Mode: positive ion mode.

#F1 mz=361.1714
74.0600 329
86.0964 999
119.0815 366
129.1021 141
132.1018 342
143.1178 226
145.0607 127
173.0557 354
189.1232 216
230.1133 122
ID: Ion C14H25N4O7+, likely [M+H]+ of C14H24N4O7; structure open. (p = 0.77). Elutes at 2.5 min.
Peaks: 74.0600: C3H8NO+; 86.0964: C5H12N+; 119.0815: C4H11N2O2+; 129.1021: C6H13N2O+; 132.1018: C6H14NO2+; 143.1178: C7H15N2O+; 145.0607: C5H9N2O3+; 173.0557: C6H9N2O4+; 189.1232: C8H17N2O3+; 230.1133: C9H16N3O4+

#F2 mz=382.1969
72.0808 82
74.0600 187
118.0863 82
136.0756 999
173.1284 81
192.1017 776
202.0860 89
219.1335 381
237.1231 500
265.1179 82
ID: Tentatively Tyr-Thr-Val, CC(C)C(NC(=O)C(NC(=O)C(N)Cc1ccc(O)cc1)C(C)O)C(=O)O or a related isomer (C18H27N3O6, [M+H]+). Likely class: Carboxylic acids and derivatives. (p = 0.56). Elutes at 2.7 min.
Peaks: 72.0808: C4H10N+; 74.0600: C3H8NO+; 118.0863: C5H12NO2+; 136.0756: C8H10NO+; 173.1284: C8H17N2O2+; 192.1017: C11H14NO2+; 202.0860: C12H12NO2+; 219.1335: C9H19N2O4+; 237.1231: C12H17N2O3+; 265.1179: C13H17N2O4+
Ranked candidates for C18H27N3O6 [M+H]+: Tyr-Thr-Val, CC(C)C(NC(=O)C(NC(=O)C(N)Cc1ccc(O)cc1)C(C)O)C(=O)O (0.56); none of these (0.44)

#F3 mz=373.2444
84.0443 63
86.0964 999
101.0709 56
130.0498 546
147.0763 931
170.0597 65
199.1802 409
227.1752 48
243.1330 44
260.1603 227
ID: Tentatively Ile-Ile-Gln, CCC(C)C(N)C(=O)NC(C(=O)NC(CCC(N)=O)C(=O)O)C(C)CC or a related isomer (C17H32N4O5, [M+H]+). (p = 0.52). Elutes at 2.5 min.
Peaks: 84.0443: C4H6NO+; 86.0964: C5H12N+; 101.0709: C4H9N2O+; 130.0498: C5H8NO3+; 147.0763: C5H11N2O3+; 170.0597: C11H8NO+; 199.1802: C11H23N2O+; 227.1752: C12H23N2O2+; 243.1330: C11H19N2O4+; 260.1603: C11H22N3O4+
Ranked candidates for C17H32N4O5 [M+H]+: Ile-Ile-Gln, CCC(C)C(N)C(=O)NC(C(=O)NC(CCC(N)=O)C(=O)O)C(C)CC (0.12); Ile-Leu-Gln, CCC(C)C(N)C(=O)NC(CC(C)C)C(=O)NC(CCC(N)=O)C(=O)O (0.04); Leu-Leu-Gln, CC(C)CC(N)C(=O)NC(CC(C)C)C(=O)NC(CCC(N)=O)C(=O)O (0.03); none of these (0.81)

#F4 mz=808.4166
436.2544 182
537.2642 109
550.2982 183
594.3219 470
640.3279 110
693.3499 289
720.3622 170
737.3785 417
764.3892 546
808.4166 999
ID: Tentative composition C34H59N9NaO12+. (p = 0.60). Elutes at 3.1 min.
Peaks: 737.3785: C31H54N8NaO11+; 764.3892: C32H55N9NaO11+; 808.4166: C34H59N9NaO12+ (precursor)

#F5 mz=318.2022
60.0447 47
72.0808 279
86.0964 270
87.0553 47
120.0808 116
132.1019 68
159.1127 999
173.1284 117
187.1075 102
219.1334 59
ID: Tentatively Ser-Val-Leu, CC(C)CC(NC(=O)C(NC(=O)C(N)CO)C(C)C)C(=O)O or a related isomer (C14H27N3O5, [M+H]+). (p = 0.52). Elutes at 3.0 min.
Peaks: 60.0447: C2H6NO+; 72.0808: C4H10N+; 86.0964: C5H12N+; 87.0553: C3H7N2O+; 120.0808: C8H10N+; 132.1019: C6H14NO2+; 159.1127: C7H15N2O2+; 173.1284: C8H17N2O2+; 187.1075: C8H15N2O3+; 219.1334: C9H19N2O4+
Ranked candidates for C14H27N3O5 [M+H]+: Ser-Val-Ile, CCC(C)C(NC(=O)C(NC(=O)C(N)CO)C(C)C)C(=O)O (0.20); Ser-Val-Leu, CC(C)CC(NC(=O)C(NC(=O)C(N)CO)C(C)C)C(=O)O (0.15); Ser-Leu-Val, CC(C)CC(NC(=O)C(N)CO)C(=O)NC(C(=O)O)C(C)C (0.07); none of these (0.58)

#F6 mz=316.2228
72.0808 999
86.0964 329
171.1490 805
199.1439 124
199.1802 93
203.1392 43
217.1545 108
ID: [M+H]+ of C15H29N3O4; probably CC(C)C(N)C(=O)NC(C(=O)NC(C(=O)O)C(C)C)C(C)C or a near isomer. Likely class: Polypeptides. (p = 0.71). Elutes at 2.8 min.
Peaks: 72.0808: C4H10N+; 86.0964: C5H12N+; 171.1490: C9H19N2O+; 199.1439: C10H19N2O2+; 199.1802: C11H23N2O+; 203.1392: C9H19N2O3+; 217.1545: C10H21N2O3+
Ranked candidates for C15H29N3O4 [M+H]+: CC(C)C(N)C(=O)NC(C(=O)NC(C(=O)O)C(C)C)C(C)C (0.71); none of these (0.29)

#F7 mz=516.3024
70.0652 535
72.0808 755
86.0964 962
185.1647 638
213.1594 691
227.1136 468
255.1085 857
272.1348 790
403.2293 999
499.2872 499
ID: Ion C23H42N5O8+, likely [M+H]+ of C23H41N5O8; structure open. This scan alone may not settle the call. (p = 0.86). Elutes at 2.9 min.
Peaks: 70.0652: C4H8N+; 72.0808: C4H10N+; 86.0964: C5H12N+; 185.1647: C10H21N2O+; 213.1594: C11H21N2O2+; 227.1136: C9H15N4O3+; 255.1085: C10H15N4O4+

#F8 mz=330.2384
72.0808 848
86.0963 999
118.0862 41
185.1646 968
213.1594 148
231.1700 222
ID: Ion C16H32N3O4+, likely [M+H]+ of C16H31N3O4; structure open. (p = 0.99). Elutes at 3.1 min.
Peaks: 72.0808: C4H10N+; 86.0963: C5H12N+; 118.0862: C5H12NO2+; 185.1646: C10H21N2O+; 213.1594: C11H21N2O2+; 231.1700: C11H23N2O3+
Ranked candidates for C16H31N3O4 [M+H]+: Leu-Val-Val, CC(C)CC(N)C(=O)NC(C(=O)NC(C(=O)O)C(C)C)C(C)C (0.11); Ile-Val-Val, CCC(C)C(N)C(=O)NC(C(=O)NC(C(=O)O)C(C)C)C(C)C (0.05); Val-Ile-Val, CCC(C)C(NC(=O)C(N)C(C)C)C(=O)NC(C(=O)O)C(C)C (0.05); Val-Leu-Val, CC(C)CC(NC(=O)C(N)C(C)C)C(=O)NC(C(=O)O)C(C)C (0.03); none of these (0.76)

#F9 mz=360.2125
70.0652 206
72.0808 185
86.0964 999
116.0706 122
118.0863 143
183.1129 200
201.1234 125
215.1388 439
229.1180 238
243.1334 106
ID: Ion C16H30N3O6+, likely [M+H]+ of C16H29N3O6; structure open. This scan alone may not settle the call. (p = 0.86). Elutes at 2.9 min.
Peaks: 70.0652: C4H8N+; 72.0808: C4H10N+; 86.0964: C5H12N+; 116.0706: C5H10NO2+; 118.0863: C5H12NO2+; 183.1129: C9H15N2O2+; 201.1234: C9H17N2O3+; 215.1388: C10H19N2O3+; 229.1180: C10H17N2O4+; 243.1334: C11H19N2O4+

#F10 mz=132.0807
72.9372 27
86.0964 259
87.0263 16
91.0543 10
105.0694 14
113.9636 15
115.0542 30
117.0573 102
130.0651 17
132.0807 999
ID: The ion is C9H10N+. This scan alone may not settle the call. Elutes at 2.6 min.

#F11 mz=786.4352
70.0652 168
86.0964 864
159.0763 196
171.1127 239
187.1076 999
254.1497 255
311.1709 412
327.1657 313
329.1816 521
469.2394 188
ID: Tentative composition C34H60N9O12+. (p = 0.59). Elutes at 3.1 min.
Peaks: 70.0652: C4H8N+; 86.0964: C5H12N+; 159.0763: C6H11N2O3+; 171.1127: C8H15N2O2+; 187.1076: C8H15N2O3+; 254.1497: C12H20N3O3+

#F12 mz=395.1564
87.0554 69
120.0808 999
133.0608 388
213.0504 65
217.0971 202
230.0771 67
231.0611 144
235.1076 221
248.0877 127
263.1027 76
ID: [M+H]+ of C17H22N4O7; probably Phe-Asp-Asn, NC(=O)CC(NC(=O)C(CC(=O)O)NC(=O)C(N)Cc1ccccc1)C(=O)O or a near isomer. Likely class: Polypeptides. (p = 0.70). Elutes at 1.9 min.
Peaks: 87.0554: C3H7N2O+; 120.0808: C8H10N+; 133.0608: C4H9N2O3+; 213.0504: C8H9N2O5+; 217.0971: C12H13N2O2+; 230.0771: C8H12N3O5+; 231.0611: C8H11N2O6+; 235.1076: C12H15N2O3+; 248.0877: C8H14N3O6+; 263.1027: C13H15N2O4+
Ranked candidates for C17H22N4O7 [M+H]+: Phe-Asp-Asn, NC(=O)CC(NC(=O)C(CC(=O)O)NC(=O)C(N)Cc1ccccc1)C(=O)O (0.70); none of these (0.30)

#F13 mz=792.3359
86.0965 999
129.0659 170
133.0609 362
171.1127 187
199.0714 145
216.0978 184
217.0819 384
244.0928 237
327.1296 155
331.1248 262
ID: Small ions: 171.1127 C8H15N2O2+, 129.0659 C5H9N2O2+, 86.0965 C5H12N+. Elutes at 2.2 min.

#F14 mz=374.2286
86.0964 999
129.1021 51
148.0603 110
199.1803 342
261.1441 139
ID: Tentatively Ile-Ile-Glu, CCC(C)C(N)C(=O)NC(C(=O)NC(CCC(=O)O)C(=O)O)C(C)CC or a related isomer (C17H31N3O6, [M+H]+). (p = 0.51). Elutes at 2.7 min.
Peaks: 86.0964: C5H12N+; 129.1021: C6H13N2O+; 148.0603: C5H10NO4+; 199.1803: C11H23N2O+; 261.1441: C11H21N2O5+
Ranked candidates for C17H31N3O6 [M+H]+: Ile-Ile-Glu, CCC(C)C(N)C(=O)NC(C(=O)NC(CCC(=O)O)C(=O)O)C(C)CC (0.17); Leu-Leu-Glu, CC(C)CC(N)C(=O)NC(CC(C)C)C(=O)NC(CCC(=O)O)C(=O)O (0.10); Ile-Leu-Glu, CCC(C)C(N)C(=O)NC(CC(C)C)C(=O)NC(CCC(=O)O)C(=O)O (0.07); Leu-Ile-Glu, CCC(C)C(NC(=O)C(N)CC(C)C)C(=O)NC(CCC(=O)O)C(=O)O (0.05); none of these (0.61)

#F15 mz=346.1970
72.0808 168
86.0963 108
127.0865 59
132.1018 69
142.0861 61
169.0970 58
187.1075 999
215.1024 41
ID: Tentatively Asp-Val-Leu, CC(C)CC(NC(=O)C(NC(=O)C(N)CC(=O)O)C(C)C)C(=O)O or a related isomer (C15H27N3O6, [M+H]+). Likely class: Polypeptides. (p = 0.51). Elutes at 3.0 min.
Peaks: 72.0808: C4H10N+; 86.0963: C5H12N+; 127.0865: C6H11N2O+; 132.1018: C6H14NO2+; 142.0861: C7H12NO2+; 169.0970: C8H13N2O2+; 187.1075: C8H15N2O3+; 215.1024: C9H15N2O4+
Ranked candidates for C15H27N3O6 [M+H]+: Asp-Val-Leu, CC(C)CC(NC(=O)C(NC(=O)C(N)CC(=O)O)C(C)C)C(=O)O (0.18); Asp-Val-Ile, CCC(C)C(NC(=O)C(NC(=O)C(N)CC(=O)O)C(C)C)C(=O)O (0.08); none of these (0.74)

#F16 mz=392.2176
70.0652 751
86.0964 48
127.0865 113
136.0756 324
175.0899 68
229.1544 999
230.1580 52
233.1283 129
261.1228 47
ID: Tentatively Tyr-Pro-Ile, CCC(C)C(NC(=O)C1CCCN1C(=O)C(N)Cc1ccc(O)cc1)C(=O)O or a related isomer (C20H29N3O5, [M+H]+). (p = 0.53). Elutes at 3.1 min.
Peaks: 70.0652: C4H8N+; 86.0964: C5H12N+; 127.0865: C6H11N2O+; 136.0756: C8H10NO+; 229.1544: C11H21N2O3+; 233.1283: C13H17N2O2+; 261.1228: C14H17N2O3+
Ranked candidates for C20H29N3O5 [M+H]+: Tyr-Pro-Ile, CCC(C)C(NC(=O)C1CCCN1C(=O)C(N)Cc1ccc(O)cc1)C(=O)O (0.18); Tyr-Pro-Leu, CC(C)CC(NC(=O)C1CCCN1C(=O)C(N)Cc1ccc(O)cc1)C(=O)O (0.18); none of these (0.64)

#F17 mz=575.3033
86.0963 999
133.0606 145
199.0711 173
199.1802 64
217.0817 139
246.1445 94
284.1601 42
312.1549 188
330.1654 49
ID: Small ions: 86.0963 C5H12N+. Elutes at 2.8 min.

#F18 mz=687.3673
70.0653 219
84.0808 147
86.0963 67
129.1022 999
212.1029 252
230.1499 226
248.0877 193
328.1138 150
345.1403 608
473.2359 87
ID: Small ions: 129.1022 C6H13N2O+, 86.0963 C5H12N+, 84.0808 C5H10N+, 70.0653 C4H8N+. Elutes at 2.1 min.

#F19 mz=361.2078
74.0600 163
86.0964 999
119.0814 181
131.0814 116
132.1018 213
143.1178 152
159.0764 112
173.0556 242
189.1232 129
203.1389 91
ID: Tentative composition C15H29N4O6+. (p = 0.57). Elutes at 2.5 min.
Peaks: 74.0600: C3H8NO+; 86.0964: C5H12N+; 119.0814: C4H11N2O2+; 131.0814: C5H11N2O2+; 132.1018: C6H14NO2+; 143.1178: C7H15N2O+; 159.0764: C6H11N2O3+; 173.0556: C6H9N2O4+; 189.1232: C8H17N2O3+; 203.1389: C9H19N2O3+

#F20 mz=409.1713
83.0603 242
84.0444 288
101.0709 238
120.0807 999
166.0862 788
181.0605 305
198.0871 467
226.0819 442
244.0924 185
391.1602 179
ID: Tentatively Gln-Asp-Phe, NC(=O)CCC(N)C(=O)NC(CC(=O)O)C(=O)NC(Cc1ccccc1)C(=O)O or a related isomer (C18H24N4O7, [M+H]+). Likely class: Polypeptides. (p = 0.65). Elutes at 2.7 min.
Peaks: 83.0603: C4H7N2+; 84.0444: C4H6NO+; 101.0709: C4H9N2O+; 120.0807: C8H10N+; 166.0862: C9H12NO2+; 181.0605: C8H9N2O3+; 198.0871: C8H12N3O3+; 226.0819: C9H12N3O4+; 244.0924: C9H14N3O5+; 391.1602: C18H23N4O6+
Ranked candidates for C18H24N4O7 [M+H]+: Gln-Asp-Phe, NC(=O)CCC(N)C(=O)NC(CC(=O)O)C(=O)NC(Cc1ccccc1)C(=O)O (0.65); none of these (0.35)

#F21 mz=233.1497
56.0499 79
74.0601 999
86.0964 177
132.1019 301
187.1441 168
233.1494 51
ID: Ion C10H21N2O4+, likely [M+H]+ of C10H20N2O4; structure open. Likely class: Carboxylic acids and derivatives. (p = 0.99). Elutes at 2.3 min.
Peaks: 56.0499: C3H6N+; 74.0601: C3H8NO+; 86.0964: C5H12N+; 132.1019: C6H14NO2+; 187.1441: C9H19N2O2+; 233.1494: C10H21N2O4+ (precursor)
Ranked candidates for C10H20N2O4 [M+H]+: Threonylleucine, CC(C)CC(NC(=O)C(N)C(C)O)C(=O)O (0.30); Thr-Ile, CCC(C)C(NC(=O)C(N)C(C)O)C(=O)O (0.10); none of these (0.60)

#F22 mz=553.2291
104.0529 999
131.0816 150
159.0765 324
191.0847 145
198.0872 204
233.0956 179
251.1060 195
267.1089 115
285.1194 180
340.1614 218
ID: Ion C20H37N6O10S+, likely [M+H]+ of C20H36N6O10S; structure open. (p = 0.78). Elutes at 2.1 min.
Peaks: 104.0529: C4H10NS+; 131.0816: C5H11N2O2+; 159.0765: C6H11N2O3+; 198.0872: C8H12N3O3+; 267.1089: C11H15N4O4+; 285.1194: C11H17N4O5+; 340.1614: C14H22N5O5+

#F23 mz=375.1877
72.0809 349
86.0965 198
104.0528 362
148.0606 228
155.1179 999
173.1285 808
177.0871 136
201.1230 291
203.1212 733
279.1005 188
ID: Ion C15H27N4O7+, likely [M+H]+ of C15H26N4O7; structure open. This scan alone may not settle the call. (p = 0.93). Elutes at 2.2 min.
Peaks: 72.0809: C4H10N+; 86.0965: C5H12N+; 148.0606: C5H10NO4+; 155.1179: C8H15N2O+; 173.1285: C8H17N2O2+; 177.0871: C6H13N2O4+; 201.1230: C9H17N2O3+

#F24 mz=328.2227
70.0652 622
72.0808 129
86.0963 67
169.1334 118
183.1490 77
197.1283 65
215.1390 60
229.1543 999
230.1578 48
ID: Tentatively Diprotin B, CC(C)CC(NC(=O)C1CCCN1C(=O)C(N)C(C)C)C(=O)O or a related isomer (C16H29N3O4, [M+H]+). (p = 0.52). Elutes at 3.0 min.
Peaks: 70.0652: C4H8N+; 72.0808: C4H10N+; 86.0963: C5H12N+; 169.1334: C9H17N2O+; 183.1490: C10H19N2O+; 197.1283: C10H17N2O2+; 215.1390: C10H19N2O3+; 229.1543: C11H21N2O3+
Ranked candidates for C16H29N3O4 [M+H]+: Diprotin B, CC(C)CC(NC(=O)C1CCCN1C(=O)C(N)C(C)C)C(=O)O (0.30); CCC(C)C(NC(=O)C1CCCN1C(=O)C(N)C(C)C)C(=O)O (0.11); none of these (0.59)

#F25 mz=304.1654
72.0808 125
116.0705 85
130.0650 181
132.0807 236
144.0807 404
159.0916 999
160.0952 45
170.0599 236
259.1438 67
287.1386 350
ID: [M+H]+ of C16H21N3O3; probably tryptophylvaline, CC(C)C(NC(=O)C(N)Cc1c[nH]c2ccccc12)C(=O)O or a near isomer. Likely class: Carboxylic acids and derivatives. (p = 0.75). Elutes at 3.0 min.
Peaks: 72.0808: C4H10N+; 116.0705: C5H10NO2+; 130.0650: C9H8N+; 132.0807: C9H10N+; 144.0807: C10H10N+; 159.0916: C10H11N2+; 170.0599: C11H8NO+; 259.1438: C15H19N2O2+; 287.1386: C16H19N2O3+
Ranked candidates for C16H21N3O3 [M+H]+: tryptophylvaline, CC(C)C(NC(=O)C(N)Cc1c[nH]c2ccccc12)C(=O)O (0.75); none of these (0.25)

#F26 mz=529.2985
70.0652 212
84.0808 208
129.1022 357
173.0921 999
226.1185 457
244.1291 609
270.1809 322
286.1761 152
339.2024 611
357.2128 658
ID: Tentative composition C23H41N6O8+. (p = 0.57). Elutes at 2.3 min.
Peaks: 70.0652: C4H8N+; 84.0808: C5H10N+; 129.1022: C6H13N2O+; 173.0921: C7H13N2O3+; 226.1185: C10H16N3O3+; 244.1291: C10H18N3O4+; 270.1809: C13H24N3O3+; 286.1761: C13H24N3O4+; 339.2024: C16H27N4O4+; 357.2128: C16H29N4O5+
Ranked candidates for C23H40N6O8 [M+H]+: CC(C)CC(N)C(=O)N1CCCC1C(=O)NC(CCC(N)=O)C(=O)NC(C(=O)NC(C)C(=O)O)C(C)O (0.14); none of these (0.86)

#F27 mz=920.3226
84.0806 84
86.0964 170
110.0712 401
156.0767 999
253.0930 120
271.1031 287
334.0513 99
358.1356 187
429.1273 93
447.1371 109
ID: Small ions: 156.0767 C6H10N3O2+, 110.0712 C5H8N3+, 86.0964 C5H12N+, 84.0806 C5H10N+. Elutes at 2.5 min.

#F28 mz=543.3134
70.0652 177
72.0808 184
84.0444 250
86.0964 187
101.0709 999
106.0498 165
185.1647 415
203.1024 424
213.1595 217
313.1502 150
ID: Tentative composition C24H43N6O8+. (p = 0.65). Elutes at 2.5 min.
Peaks: 70.0652: C4H8N+; 72.0808: C4H10N+; 84.0444: C4H6NO+; 86.0964: C5H12N+; 101.0709: C4H9N2O+; 106.0498: C3H8NO3+; 185.1647: C10H21N2O+; 203.1024: C8H15N2O4+; 213.1595: C11H21N2O2+; 313.1502: C13H21N4O5+

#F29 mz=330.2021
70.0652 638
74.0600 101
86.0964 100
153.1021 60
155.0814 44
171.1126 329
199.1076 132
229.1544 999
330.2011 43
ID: Ion C15H28N3O5+, likely [M+H]+ of C15H27N3O5; structure open. Likely class: Carboxylic acids and derivatives. (p = 1.00). Elutes at 2.7 min.
Peaks: 70.0652: C4H8N+; 74.0600: C3H8NO+; 86.0964: C5H12N+; 153.1021: C8H13N2O+; 155.0814: C7H11N2O2+; 171.1126: C8H15N2O2+; 199.1076: C9H15N2O3+; 229.1544: C11H21N2O3+; 330.2011: C15H28N3O5+ (precursor)
Ranked candidates for C15H27N3O5 [M+H]+: Thr-Pro-Ile, CCC(C)C(NC(=O)C1CCCN1C(=O)C(N)C(C)O)C(=O)O (0.27); Thr-Pro-Leu, CC(C)CC(NC(=O)C1CCCN1C(=O)C(N)C(C)O)C(=O)O (0.15); none of these (0.58)

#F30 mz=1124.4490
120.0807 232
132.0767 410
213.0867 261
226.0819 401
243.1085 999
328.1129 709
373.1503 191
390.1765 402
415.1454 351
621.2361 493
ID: Tentative composition C50H74N7O18S2+. This ion alone may not settle the call. (p = 0.68). Elutes at 2.6 min.
Peaks: 120.0807: C8H10N+; 132.0767: C4H10N3O2+; 213.0867: C9H13N2O4+; 226.0819: C9H12N3O4+; 243.1085: C9H15N4O4+

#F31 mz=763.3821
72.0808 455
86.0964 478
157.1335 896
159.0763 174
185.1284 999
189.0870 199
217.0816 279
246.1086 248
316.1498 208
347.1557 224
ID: Ion C31H55N8O14+, likely [M+H]+ of C31H54N8O14; structure open. Likely class: Polypeptides. (p = 0.78). Elutes at 2.6 min.
Peaks: 72.0808: C4H10N+; 86.0964: C5H12N+; 157.1335: C8H17N2O+; 159.0763: C6H11N2O3+; 185.1284: C9H17N2O2+; 189.0870: C7H13N2O4+; 217.0816: C8H13N2O5+; 246.1086: C9H16N3O5+; 316.1498: C13H22N3O6+

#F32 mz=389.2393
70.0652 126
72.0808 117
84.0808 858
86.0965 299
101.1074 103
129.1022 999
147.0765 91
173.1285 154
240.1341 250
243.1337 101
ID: Ion C17H33N4O6+, likely [M+H]+ of C17H32N4O6; structure open. (p = 0.97). Elutes at 1.9 min.
Peaks: 70.0652: C4H8N+; 72.0808: C4H10N+; 84.0808: C5H10N+; 86.0965: C5H12N+; 101.1074: C5H13N2+; 129.1022: C6H13N2O+; 147.0765: C5H11N2O3+; 173.1285: C8H17N2O2+; 240.1341: C11H18N3O3+; 243.1337: C11H19N2O4+
Ranked candidates for C17H32N4O6 [M+H]+: Lys-Glu-Ile, CCC(C)C(NC(=O)C(CCC(=O)O)NC(=O)C(N)CCCCN)C(=O)O (0.08); Lys-Glu-Leu, CC(C)CC(NC(=O)C(CCC(=O)O)NC(=O)C(N)CCCCN)C(=O)O (0.08); none of these (0.84)

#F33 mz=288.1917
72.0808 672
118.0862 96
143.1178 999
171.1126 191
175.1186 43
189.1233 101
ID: [M+H]+ of C13H25N3O4; probably Ala-Val-Val, CC(N)C(=O)NC(C(=O)NC(C(=O)O)C(C)C)C(C)C or a near isomer. Likely class: Polypeptides. (p = 0.70). Elutes at 2.6 min.
Peaks: 72.0808: C4H10N+; 118.0862: C5H12NO2+; 143.1178: C7H15N2O+; 171.1126: C8H15N2O2+; 189.1233: C8H17N2O3+
Ranked candidates for C13H25N3O4 [M+H]+: Ala-Val-Val, CC(N)C(=O)NC(C(=O)NC(C(=O)O)C(C)C)C(C)C (0.70); none of these (0.30)

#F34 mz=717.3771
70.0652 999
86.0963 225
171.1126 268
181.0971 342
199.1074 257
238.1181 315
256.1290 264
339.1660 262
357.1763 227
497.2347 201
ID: Tentative composition C30H53N8O12+. (p = 0.52). Elutes at 2.8 min.
Peaks: 70.0652: C4H8N+; 86.0963: C5H12N+; 171.1126: C8H15N2O2+; 181.0971: C9H13N2O2+; 199.1074: C9H15N2O3+; 238.1181: C11H16N3O3+; 256.1290: C11H18N3O4+; 339.1660: C15H23N4O5+

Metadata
Organism listed for the study: Mammalia
MS platform: Q Exactive
Preparation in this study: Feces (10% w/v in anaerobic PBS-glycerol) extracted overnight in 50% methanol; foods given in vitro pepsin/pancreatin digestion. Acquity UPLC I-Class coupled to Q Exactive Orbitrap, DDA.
Method: LC-MS/MS, Q Exactive, DDA
Extract: 50% methanol
Material: in vitro digested food
Dataset: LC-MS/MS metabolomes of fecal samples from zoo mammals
Tags: Feces
MassIVE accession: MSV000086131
